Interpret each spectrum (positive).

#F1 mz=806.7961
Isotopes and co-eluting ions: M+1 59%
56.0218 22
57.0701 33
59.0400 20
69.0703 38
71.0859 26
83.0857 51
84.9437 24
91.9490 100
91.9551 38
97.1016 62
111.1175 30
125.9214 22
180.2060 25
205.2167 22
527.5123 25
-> Fragments with one fitting formula: 111.1175 C8H15+, 97.1016 C7H13+, 83.0857 C6H11+, 71.0859 C5H11+, 69.0703 C5H9+, 57.0701 C4H9+. No confident formula. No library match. RT 21.9 min. CE 27.5.

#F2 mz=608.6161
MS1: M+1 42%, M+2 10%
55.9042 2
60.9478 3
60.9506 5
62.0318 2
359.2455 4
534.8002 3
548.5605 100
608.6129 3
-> Reads as inorganic or metal-containing ion. RT 36.1 min. CE 27.5.

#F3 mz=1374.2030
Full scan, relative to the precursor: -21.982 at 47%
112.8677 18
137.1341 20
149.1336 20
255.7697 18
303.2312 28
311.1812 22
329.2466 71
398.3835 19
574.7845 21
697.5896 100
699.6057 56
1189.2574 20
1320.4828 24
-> Fragments with one fitting formula: 149.1336 C11H17+, 137.1341 C10H17+. No confident formula. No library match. RT 21.8 min. CE 27.5.

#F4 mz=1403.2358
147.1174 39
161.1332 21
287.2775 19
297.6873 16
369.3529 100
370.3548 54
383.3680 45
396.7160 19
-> Fragments with one fitting formula: 161.1332 C12H17+, 147.1174 C11H15+. No confident formula. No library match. RT 21.4 min. CE 27.5.

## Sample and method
Mass spectrometer: Thermo Q Exactive Orbitrap
Run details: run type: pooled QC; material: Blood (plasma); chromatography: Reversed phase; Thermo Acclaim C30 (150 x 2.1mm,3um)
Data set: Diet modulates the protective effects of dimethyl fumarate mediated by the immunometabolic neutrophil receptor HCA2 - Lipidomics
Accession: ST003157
